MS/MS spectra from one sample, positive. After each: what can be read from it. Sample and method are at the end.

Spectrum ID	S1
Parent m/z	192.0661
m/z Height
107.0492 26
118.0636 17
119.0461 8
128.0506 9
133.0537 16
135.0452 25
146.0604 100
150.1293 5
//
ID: [M+H]+ of C10H9NO3; best candidate, uncertain: 5-hydroxyindole-3-acetic acid, O=C(O)Cc1c[nH]c2ccc(O)cc12. Class: Indoles and derivatives. Retention time: 2.1 min.
Fragment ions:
107.0492 C7H7O+ (C3H3NO2 lost)
128.0506 C9H6N+ (CH2O2 + H2O lost)
133.0537 C8H7NO+•
135.0452 C8H7O2+ (C2H3NO lost)
146.0604 C9H8NO+ (CH2O2 lost)
Possible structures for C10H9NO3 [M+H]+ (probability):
5-hydroxyindole-3-acetic acid, O=C(O)Cc1c[nH]c2ccc(O)cc12: 0.62
other: 0.38

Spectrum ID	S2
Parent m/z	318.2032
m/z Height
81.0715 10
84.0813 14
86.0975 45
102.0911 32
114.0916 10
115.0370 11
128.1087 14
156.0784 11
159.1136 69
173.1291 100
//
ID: C14H28N3O5+; most likely C14H27N3O5 as [M+H]+. No structure assigned. Class: Carboxylic acids and derivatives. Retention time: 2.3 min.
Fragment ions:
84.0813 C5H10N+
86.0975 C5H12N+
102.0911 C5H12NO+
114.0916 C6H12NO+
159.1136 C7H15N2O2+
173.1291 C8H17N2O2+
Possible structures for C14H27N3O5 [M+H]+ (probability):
Ser-Val-Ile, CCC(C)C(NC(=O)C(NC(=O)C(N)CO)C(C)C)C(=O)O: 0.10
Ser-Ile-Val, CCC(C)C(NC(=O)C(N)CO)C(=O)NC(C(=O)O)C(C)C: 0.07
Ser-Leu-Val, CC(C)CC(NC(=O)C(N)CO)C(=O)NC(C(=O)O)C(C)C: 0.05
Leu-Ser-Val, CC(C)CC(N)C(=O)NC(CO)C(=O)NC(C(=O)O)C(C)C: 0.05
other: 0.73

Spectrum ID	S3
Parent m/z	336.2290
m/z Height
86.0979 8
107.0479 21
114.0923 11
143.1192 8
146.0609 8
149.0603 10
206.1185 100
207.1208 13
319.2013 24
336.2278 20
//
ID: C18H30N3O3+; most likely C18H29N3O3 as [M+H]+. No structure assigned. Retention time: 2.4 min.
Fragment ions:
86.0979 C5H12N+
107.0479 C5H5N3+•
114.0923 C6H12NO+
143.1192 C7H15N2O+
146.0609 C9H8NO+
149.0603 C9H9O2+
206.1185 C12H16NO2+
319.2013 C18H27N2O3+ (NH3 lost)
336.2278 C18H30N3O3+ precursor
Possible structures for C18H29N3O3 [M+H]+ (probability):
CC(=O)NCCCCNCCCNC(=O)CCc1ccc(O)cc1 (in silico): 0.20
other: 0.80

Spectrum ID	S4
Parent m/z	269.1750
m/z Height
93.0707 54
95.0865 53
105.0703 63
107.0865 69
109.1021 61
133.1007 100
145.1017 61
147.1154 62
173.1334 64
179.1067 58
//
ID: Low-mass fragments fit 109.1021 C8H13+, 107.0865 C8H11+, 105.0703 C8H9+, 95.0865 C7H11+, 93.0707 C7H9+. No confident formula. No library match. Retention time: 2.6 min.

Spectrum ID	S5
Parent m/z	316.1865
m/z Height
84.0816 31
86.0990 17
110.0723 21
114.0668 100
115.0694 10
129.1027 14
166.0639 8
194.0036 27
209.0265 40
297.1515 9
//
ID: Low-mass fragments fit 84.0816 C5H10N+. Possible markers: 84.0816 (lysine or pipecolate immonium). No confident formula. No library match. Retention time: 2.7 min.

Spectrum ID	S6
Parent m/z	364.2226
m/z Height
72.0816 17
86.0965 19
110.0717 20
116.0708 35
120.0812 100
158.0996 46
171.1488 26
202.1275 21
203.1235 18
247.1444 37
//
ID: Low-mass fragments fit 120.0812 C8H10N+, 116.0708 C5H10NO2+, 86.0965 C5H12N+, 72.0816 C4H10N+. Possible markers: 120.0812 (phenylalanine immonium), 86.0965 (leucine or isoleucine immonium). No confident formula. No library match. Retention time: 3.1 min.

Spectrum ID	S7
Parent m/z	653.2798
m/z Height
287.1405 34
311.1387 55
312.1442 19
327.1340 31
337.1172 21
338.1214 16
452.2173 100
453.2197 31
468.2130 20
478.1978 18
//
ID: No confident formula. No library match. Retention time: 3.2 min.

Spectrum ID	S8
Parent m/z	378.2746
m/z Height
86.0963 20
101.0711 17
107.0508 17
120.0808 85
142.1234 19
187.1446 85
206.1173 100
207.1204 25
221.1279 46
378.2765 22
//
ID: Formula candidates: C21H36N3O3+ (score 0.51, explains 73%). If right, neutral C21H35N3O3, [M+H]+. Assuming C21H36N3O3+: peaks explained: 221.1279 C12H17N2O2+, 206.1173 C12H16NO2+, 187.1446 C9H19N2O2+, 142.1234 C8H16NO+, 120.0808 C8H10N+, 107.0508 C7H7O+, 101.0711 C4H9N2O+, 86.0963 C5H12N+. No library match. Retention time: 3.2 min.

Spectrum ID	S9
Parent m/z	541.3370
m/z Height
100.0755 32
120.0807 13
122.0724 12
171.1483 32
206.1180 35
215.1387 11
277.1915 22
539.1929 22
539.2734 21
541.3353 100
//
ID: Low-mass fragments fit 120.0807 C8H10N+. Possible markers: 120.0807 (phenylalanine immonium). No confident formula. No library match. Retention time: 3.2 min.

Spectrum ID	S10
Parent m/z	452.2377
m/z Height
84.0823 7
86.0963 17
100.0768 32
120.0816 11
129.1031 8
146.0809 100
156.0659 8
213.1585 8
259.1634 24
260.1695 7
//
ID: C22H34N3O7+; most likely C22H33N3O7 as [M+H]+. No structure assigned. Class: Carboxylic acids and derivatives. Retention time: 3.3 min.
Fragment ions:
86.0963 C5H12N+
100.0768 C5H10NO+
120.0816 C8H10N+
129.1031 C6H13N2O+
146.0809 C6H12NO3+
156.0659 C7H10NO3+

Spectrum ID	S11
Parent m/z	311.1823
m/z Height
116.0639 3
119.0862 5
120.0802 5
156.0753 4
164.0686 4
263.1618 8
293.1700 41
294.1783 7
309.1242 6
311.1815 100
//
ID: Low-mass fragments fit 119.0862 C9H11+. Formula candidates: C12H27N2O7+ (score 0.09, explains 58%). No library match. Retention time: 3.3 min.

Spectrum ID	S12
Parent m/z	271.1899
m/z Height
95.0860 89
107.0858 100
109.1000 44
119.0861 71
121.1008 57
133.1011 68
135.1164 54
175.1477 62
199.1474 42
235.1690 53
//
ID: Neutral losses: 2 H2O to 235.1690. Low-mass fragments fit 107.0858 C8H11+, 95.0860 C7H11+. No confident formula. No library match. Retention time: 3.3 min.

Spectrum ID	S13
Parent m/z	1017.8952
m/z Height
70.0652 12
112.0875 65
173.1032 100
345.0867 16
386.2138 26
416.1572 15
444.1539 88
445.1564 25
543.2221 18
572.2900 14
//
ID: Low-mass fragments fit 70.0652 C4H8N+. No confident formula. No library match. Retention time: 3.5 min.

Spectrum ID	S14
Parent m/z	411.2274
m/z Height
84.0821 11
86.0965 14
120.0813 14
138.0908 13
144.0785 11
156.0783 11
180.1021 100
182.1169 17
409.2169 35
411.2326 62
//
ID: Low-mass fragments fit 120.0813 C8H10N+, 86.0965 C5H12N+, 84.0821 C5H10N+. No confident formula. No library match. Retention time: 3.5 min.

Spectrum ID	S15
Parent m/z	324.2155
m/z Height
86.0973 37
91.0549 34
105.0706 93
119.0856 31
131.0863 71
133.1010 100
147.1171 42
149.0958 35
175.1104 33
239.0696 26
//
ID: Likely JA-L-Ile, CCC=CCC1C(=O)CCC1CC(=O)NC(C(=O)O)C(C)CC or a close isomer (C18H29NO4, [M+H]+). Class: Carboxylic acids and derivatives. Retention time: 3.6 min.
Fragment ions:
86.0973 C5H12N+
91.0549 C7H7+
105.0706 C8H9+
119.0856 C9H11+
131.0863 C10H11+
133.1010 C10H13+
147.1171 C11H15+
149.0958 C10H13O+
Possible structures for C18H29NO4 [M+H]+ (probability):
JA-L-Ile, CCC=CCC1C(=O)CCC1CC(=O)NC(C(=O)O)C(C)CC: 0.85
CCC=CCC1C(=O)CCC1CC(=O)NC(CC(C)C)C(=O)O: 0.03
other: 0.12

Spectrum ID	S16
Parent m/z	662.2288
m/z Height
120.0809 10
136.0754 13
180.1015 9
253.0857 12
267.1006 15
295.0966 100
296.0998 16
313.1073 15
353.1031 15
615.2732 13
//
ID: Low-mass fragments fit 120.0809 C8H10N+. No confident formula. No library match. Retention time: 3.7 min.

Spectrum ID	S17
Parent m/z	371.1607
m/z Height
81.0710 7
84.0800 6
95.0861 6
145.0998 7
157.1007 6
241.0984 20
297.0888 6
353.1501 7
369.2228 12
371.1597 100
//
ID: Neutral losses: H2O to 353.1501. Low-mass fragments fit 95.0861 C7H11+, 84.0800 C5H10N+, 81.0710 C6H9+. Possible markers: 84.0800 (lysine or pipecolate immonium). No confident formula. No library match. Retention time: 3.7 min.

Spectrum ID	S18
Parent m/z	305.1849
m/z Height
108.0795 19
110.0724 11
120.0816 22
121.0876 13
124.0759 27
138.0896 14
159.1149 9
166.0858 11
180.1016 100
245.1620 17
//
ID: Low-mass fragments fit 120.0816 C8H10N+. Possible markers: 120.0816 (phenylalanine immonium). Formula candidates: C17H25N2O3+ (score 0.35, explains 53%). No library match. Retention time: 3.7 min.

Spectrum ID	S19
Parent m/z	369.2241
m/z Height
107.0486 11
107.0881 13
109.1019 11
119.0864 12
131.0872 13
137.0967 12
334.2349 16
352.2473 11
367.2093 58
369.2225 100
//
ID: Low-mass fragments fit 131.0872 C10H11+, 119.0864 C9H11+, 109.1019 C8H13+. No confident formula. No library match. Retention time: 3.9 min.

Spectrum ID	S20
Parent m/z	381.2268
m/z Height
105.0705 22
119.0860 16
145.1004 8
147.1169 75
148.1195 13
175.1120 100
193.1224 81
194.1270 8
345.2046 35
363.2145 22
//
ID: C21H33O6+; most likely C21H32O6 as [M+H]+. No structure assigned. Retention time: 3.9 min.
Fragment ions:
105.0705 C8H9+
119.0860 C9H11+
145.1004 C11H13+
147.1169 C11H15+
175.1120 C12H15O+
193.1224 C12H17O2+
345.2046 C21H29O4+ (2 H2O lost)

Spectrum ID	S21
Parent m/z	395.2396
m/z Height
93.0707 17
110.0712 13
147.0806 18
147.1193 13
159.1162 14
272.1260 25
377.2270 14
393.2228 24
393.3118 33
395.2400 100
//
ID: Low-mass fragments fit 93.0707 C7H9+. No confident formula. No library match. Retention time: 4.4 min.

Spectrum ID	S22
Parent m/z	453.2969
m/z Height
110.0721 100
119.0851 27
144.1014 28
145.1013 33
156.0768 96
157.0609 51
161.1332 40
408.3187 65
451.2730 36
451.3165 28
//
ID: Low-mass fragments fit 161.1332 C12H17+, 157.0609 C6H9N2O3+, 145.1013 C11H13+. No confident formula. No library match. Retention time: 4.5 min.

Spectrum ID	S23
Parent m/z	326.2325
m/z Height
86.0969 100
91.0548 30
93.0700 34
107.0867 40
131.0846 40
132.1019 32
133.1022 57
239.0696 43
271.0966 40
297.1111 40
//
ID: Low-mass fragments fit 133.1022 C10H13+, 107.0867 C8H11+, 93.0700 C7H9+, 91.0548 C7H7+, 86.0969 C5H12N+. Possible markers: 91.0548 (benzyl or tropylium), 86.0969 (leucine or isoleucine immonium). No confident formula. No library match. Retention time: 4.8 min.

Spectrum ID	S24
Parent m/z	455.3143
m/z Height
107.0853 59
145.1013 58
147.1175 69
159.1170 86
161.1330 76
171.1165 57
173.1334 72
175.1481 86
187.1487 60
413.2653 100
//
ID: Tentative composition C29H43O4+. Retention time: 5.6 min.
Fragment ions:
107.0853 C8H11+
145.1013 C11H13+
147.1175 C11H15+
159.1170 C12H15+
161.1330 C12H17+
171.1165 C13H15+
173.1334 C13H17+
175.1481 C13H19+
187.1487 C14H19+

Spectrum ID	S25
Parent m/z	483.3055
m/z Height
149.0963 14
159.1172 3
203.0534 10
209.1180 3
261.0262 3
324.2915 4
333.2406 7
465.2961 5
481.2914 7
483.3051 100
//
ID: Neutral losses: H2O to 465.2961. Low-mass fragments fit 159.1172 C12H15+. No confident formula. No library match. Retention time: 5.8 min.

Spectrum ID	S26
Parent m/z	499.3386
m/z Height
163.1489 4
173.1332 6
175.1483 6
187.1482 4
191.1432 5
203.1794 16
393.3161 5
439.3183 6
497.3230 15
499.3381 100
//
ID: Neutral losses: C2H4O2 to 439.3183. Low-mass fragments fit 173.1332 C13H17+, 163.1489 C12H19+. Formula candidates: C26H47N2O7+ (score 0.19, explains 83%); C29H48NaO5+ (score 0.11, explains 88%). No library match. Retention time: 5.8 min.

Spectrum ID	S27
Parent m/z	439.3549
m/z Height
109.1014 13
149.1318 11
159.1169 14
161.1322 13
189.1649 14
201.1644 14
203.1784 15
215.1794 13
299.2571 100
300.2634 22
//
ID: The ion is C30H47O2+. Retention time: 5.9 min.

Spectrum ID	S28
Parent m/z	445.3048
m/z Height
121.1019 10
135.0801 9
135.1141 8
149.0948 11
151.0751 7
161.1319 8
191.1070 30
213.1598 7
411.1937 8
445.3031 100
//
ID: Low-mass fragments fit 121.1019 C9H13+. No confident formula. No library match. Retention time: 5.9 min.

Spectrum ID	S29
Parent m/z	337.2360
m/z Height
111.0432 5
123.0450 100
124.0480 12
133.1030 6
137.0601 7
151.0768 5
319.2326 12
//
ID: C20H33O4+; most likely C20H32O4 as [M+H]+. No structure assigned. Retention time: 6.2 min.
Fragment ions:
111.0432 C6H7O2+
123.0450 C7H7O2+
137.0601 C8H9O2+
151.0768 C9H11O2+

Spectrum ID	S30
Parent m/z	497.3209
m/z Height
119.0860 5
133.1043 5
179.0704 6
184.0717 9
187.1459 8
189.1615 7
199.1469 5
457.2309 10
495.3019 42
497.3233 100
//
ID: Low-mass fragments fit 119.0860 C9H11+. No confident formula. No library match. Retention time: 6.2 min.

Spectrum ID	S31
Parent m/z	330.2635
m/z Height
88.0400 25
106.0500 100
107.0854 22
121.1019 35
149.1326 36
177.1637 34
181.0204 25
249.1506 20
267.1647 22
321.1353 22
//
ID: Tentative composition C18H36NO4+. Retention time: 6.7 min.
Fragment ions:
88.0400 C3H6NO2+
106.0500 C3H8NO3+
107.0854 C8H11+
121.1019 C9H13+
149.1326 C11H17+
177.1637 C13H21+

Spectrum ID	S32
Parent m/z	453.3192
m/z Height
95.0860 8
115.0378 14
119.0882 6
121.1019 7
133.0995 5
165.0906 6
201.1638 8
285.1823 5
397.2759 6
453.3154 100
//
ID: Low-mass fragments fit 121.1019 C9H13+, 95.0860 C7H11+. No confident formula. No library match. Retention time: 6.7 min.

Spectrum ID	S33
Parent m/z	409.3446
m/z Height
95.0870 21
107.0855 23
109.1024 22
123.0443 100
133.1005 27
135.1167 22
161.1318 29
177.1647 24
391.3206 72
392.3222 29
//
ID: Low-mass fragments fit 109.1024 C8H13+, 107.0855 C8H11+, 95.0870 C7H11+. No confident formula. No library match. Retention time: 6.8 min.

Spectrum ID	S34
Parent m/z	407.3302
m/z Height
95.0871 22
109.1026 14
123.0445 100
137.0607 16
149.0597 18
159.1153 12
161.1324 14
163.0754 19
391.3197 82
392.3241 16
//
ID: The ion is C29H43O+. Another ion of the same compound would help confirm this. Much of the strong signal is not assigned to this ion. Retention time: 7.0 min.

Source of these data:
Organism or sample type: Mus musculus
Instrument: maXis
This injection: method: C18 reverse phase, positive ESI, Bruker maXis Impact; extract: 50% methanol; sex: male; treatment: Salmonella infection; health: healthy; time: day 10; material: feces
Dataset: SEED - Mouse Fecal Samples
Keywords: mouse, fecal, CMI, SEED
